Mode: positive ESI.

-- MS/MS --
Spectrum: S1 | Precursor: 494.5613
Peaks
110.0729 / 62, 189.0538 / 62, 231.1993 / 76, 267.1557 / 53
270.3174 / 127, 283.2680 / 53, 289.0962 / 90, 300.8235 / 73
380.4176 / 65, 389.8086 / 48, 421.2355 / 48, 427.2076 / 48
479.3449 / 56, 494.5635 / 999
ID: Tentative composition C34H72N+. This scan alone may not settle the call. It comes off at 534 s.

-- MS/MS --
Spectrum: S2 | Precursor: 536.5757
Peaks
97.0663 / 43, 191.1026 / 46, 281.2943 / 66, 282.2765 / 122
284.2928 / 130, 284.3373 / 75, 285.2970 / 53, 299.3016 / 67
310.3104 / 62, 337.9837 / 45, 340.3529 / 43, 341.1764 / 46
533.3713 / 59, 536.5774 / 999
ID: Tentative composition C36H74NO+. This scan alone may not settle the call. It comes off at 537 s.

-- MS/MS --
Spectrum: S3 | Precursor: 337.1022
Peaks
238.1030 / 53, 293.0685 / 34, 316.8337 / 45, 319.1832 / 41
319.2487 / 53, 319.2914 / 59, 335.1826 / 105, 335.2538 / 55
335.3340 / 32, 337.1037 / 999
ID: Ion formula C18H18NaO5+; adduct and structure open. Another ion of the same compound would help confirm this. It comes off at 548 s.

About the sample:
Mass spectrometer: maXis
Run type: blank
Method: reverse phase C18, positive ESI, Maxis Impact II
Title: Lululemon clothes study
MassIVE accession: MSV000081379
